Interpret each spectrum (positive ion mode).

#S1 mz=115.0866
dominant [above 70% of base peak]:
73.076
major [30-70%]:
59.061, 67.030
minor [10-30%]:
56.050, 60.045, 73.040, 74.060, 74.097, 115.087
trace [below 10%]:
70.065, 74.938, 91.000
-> C5H11N2O+; most likely C5H10N2O as [M+H]+. No structure assigned. Confidence 0.87. Observed at 19.2 min.
Assigned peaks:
  56.050 C3H6N+ (loss of C2H5NO)
  59.061 C2H7N2+ (loss of C3H4O)
  60.045 C2H6NO+ (loss of C3H5N)
  67.030 C3H3N2+ (loss of C2H8O)
  70.065 C4H8N+ (loss of CH3NO)
  73.040 C2H5N2O+ (loss of C3H6)
  73.076 C3H9N2+ (loss of C2H2O)
  74.060 C3H8NO+ (loss of C2H3N)
  115.087 precursor
Chance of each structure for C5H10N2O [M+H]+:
  N-(1-aminopropylidene)acetamide, CCC(N)=NC(C)=O, p=0.12
  N-ethanimidoyl-N-methylacetamide, CC(=N)N(C)C(C)=O, p=0.05
  none of these, p=0.83

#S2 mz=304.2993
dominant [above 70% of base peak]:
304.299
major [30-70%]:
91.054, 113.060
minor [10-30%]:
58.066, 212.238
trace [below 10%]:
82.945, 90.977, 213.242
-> Benzododecinium, CCCCCCCCCCCC[N+](C)(C)Cc1ccccc1 or a close isomer (C21H38N, [M]+). Class: Benzene and substituted derivatives. Confidence 0.98. Observed at 21.2 min.
Assigned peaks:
  58.066 C3H8N+
  91.054 C7H7+
  212.238 C14H30N+ (loss of C7H8)
  304.299 precursor
Chance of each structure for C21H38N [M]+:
  Benzododecinium, CCCCCCCCCCCC[N+](C)(C)Cc1ccccc1, p=0.98
  none of these, p=0.02

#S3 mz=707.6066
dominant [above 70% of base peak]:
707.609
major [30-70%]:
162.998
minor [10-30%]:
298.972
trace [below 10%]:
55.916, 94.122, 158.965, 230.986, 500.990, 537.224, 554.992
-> Best ion formula, uncertain: C44H80N2NaO3+. Another ion of the same compound would help confirm this. Observed at 22.9 min.

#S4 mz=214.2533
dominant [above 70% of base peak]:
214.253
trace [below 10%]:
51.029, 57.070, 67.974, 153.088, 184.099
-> Best ion formula, uncertain: C14H32N+. Observed at 20.9 min.

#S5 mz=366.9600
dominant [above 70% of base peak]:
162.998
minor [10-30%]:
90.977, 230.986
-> Reads as inorganic or metal-containing ion. Confidence 0.80. Observed at 22.2 min.

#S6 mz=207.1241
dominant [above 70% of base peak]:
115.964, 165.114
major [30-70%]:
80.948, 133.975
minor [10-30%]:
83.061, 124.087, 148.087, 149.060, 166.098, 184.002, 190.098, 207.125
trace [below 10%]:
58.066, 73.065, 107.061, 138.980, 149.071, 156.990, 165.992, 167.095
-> Composition C10H15N4O+; not identified further. Observed at 21.0 min.

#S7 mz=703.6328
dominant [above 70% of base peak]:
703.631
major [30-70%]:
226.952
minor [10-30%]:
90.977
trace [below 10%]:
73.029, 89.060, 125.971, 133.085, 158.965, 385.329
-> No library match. Formula: undetermined. Observed at 19.6 min.

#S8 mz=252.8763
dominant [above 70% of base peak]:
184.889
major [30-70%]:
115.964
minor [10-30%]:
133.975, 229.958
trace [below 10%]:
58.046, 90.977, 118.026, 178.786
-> Reads as inorganic or metal-containing ion. Confidence 0.80. Observed at 18.4 min.

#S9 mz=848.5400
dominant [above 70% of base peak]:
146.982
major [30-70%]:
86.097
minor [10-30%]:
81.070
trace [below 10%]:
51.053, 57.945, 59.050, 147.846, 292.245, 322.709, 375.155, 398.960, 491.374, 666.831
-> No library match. Formula: undetermined. Observed at 19.7 min.

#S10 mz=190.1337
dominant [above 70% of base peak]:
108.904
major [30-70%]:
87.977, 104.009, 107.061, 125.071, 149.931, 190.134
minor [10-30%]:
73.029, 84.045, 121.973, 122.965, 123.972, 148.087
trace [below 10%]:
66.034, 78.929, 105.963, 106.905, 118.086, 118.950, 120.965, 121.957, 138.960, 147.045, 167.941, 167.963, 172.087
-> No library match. Formula: undetermined. Mass differences fit C3H6 to 148.087. Observed at 22.4 min.

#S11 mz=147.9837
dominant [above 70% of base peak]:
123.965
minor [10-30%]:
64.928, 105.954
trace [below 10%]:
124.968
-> Reads as inorganic or metal-containing ion. Confidence 0.80. Observed at 20.2 min.

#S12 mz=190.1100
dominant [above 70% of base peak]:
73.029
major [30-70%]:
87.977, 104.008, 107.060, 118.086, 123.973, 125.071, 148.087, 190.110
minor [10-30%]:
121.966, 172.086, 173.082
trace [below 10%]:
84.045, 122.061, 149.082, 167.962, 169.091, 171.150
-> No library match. Formula: undetermined. Mass differences fit NH3 to 173.082. Observed at 18.5 min.

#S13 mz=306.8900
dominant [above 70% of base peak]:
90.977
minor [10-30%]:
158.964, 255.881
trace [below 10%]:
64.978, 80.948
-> Reads as inorganic or metal-containing ion. Confidence 0.80. Observed at 18.8 min.

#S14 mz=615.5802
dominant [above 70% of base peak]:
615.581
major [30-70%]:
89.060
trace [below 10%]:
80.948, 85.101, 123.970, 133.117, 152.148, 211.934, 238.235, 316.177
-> Composition C38H76N2NaO2+; not identified further. Another ion of the same compound would help confirm this. Observed at 18.4 min.

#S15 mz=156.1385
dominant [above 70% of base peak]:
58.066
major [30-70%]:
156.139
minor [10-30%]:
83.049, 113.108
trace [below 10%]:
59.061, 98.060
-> Tentatively Triacetonamine, CC1(C)CC(=O)CC(C)(C)N1 or a related isomer (C9H17NO, [M+H]+). Confidence 0.66. Observed at 22.7 min.
Assigned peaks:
  58.066 C3H8N+ (loss of C6H10O)
  83.049 C5H7O+ (loss of C4H11N)
  156.139 precursor
Chance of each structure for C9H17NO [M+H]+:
  Triacetonamine, CC1(C)CC(=O)CC(C)(C)N1, p=0.41
  none of these, p=0.59

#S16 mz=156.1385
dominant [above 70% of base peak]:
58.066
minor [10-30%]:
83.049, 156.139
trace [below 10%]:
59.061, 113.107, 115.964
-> Tentatively Triacetonamine, CC1(C)CC(=O)CC(C)(C)N1 or a related isomer (C9H17NO, [M+H]+). Confidence 0.64. Observed at 21.2 min.
Assigned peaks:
  58.066 C3H8N+ (loss of C6H10O)
  83.049 C5H7O+ (loss of C4H11N)
  156.139 precursor
Chance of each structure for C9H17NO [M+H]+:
  Triacetonamine, CC1(C)CC(=O)CC(C)(C)N1, p=0.39
  1-ethyl-2,2-dimethylpiperidin-4-one, CCN1CCC(=O)CC1(C)C, p=0.04
  none of these, p=0.57

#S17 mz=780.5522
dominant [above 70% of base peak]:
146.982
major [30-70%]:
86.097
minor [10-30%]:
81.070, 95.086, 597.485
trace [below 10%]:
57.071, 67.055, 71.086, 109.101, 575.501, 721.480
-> C42H80NNaO8P+; most likely C42H80NO8P as [M+Na]+. No structure assigned. Class: Glycerophospholipids. Confidence 0.77. Observed at 19.9 min.
Assigned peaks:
  57.071 C4H9+
  67.055 C5H7+
  71.086 C5H11+
  81.070 C6H9+
  86.097 C5H12N+
  95.086 C7H11+
  109.101 C8H13+
  146.982 C2H5NaO4P+

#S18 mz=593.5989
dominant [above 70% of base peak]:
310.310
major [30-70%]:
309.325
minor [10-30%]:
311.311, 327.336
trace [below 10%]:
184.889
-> [M+H]+ of C38H76N2O2; probably CCCCCCCCCCCCCCCCCC(=O)NCCNC(=O)CCCCCCCCCCCCCCCCC or a near isomer. Class: Fatty Acyls. Confidence 0.75. Observed at 18.4 min.
Assigned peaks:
  309.325 C20H41N2+
  310.310 C20H40NO+
  327.336 C20H43N2O+
Chance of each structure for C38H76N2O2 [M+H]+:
  CCCCCCCCCCCCCCCCCC(=O)NCCNC(=O)CCCCCCCCCCCCCCCCC, p=0.75
  none of these, p=0.25

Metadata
Acquired on: Q-Exactive plus
Run type: blank
Data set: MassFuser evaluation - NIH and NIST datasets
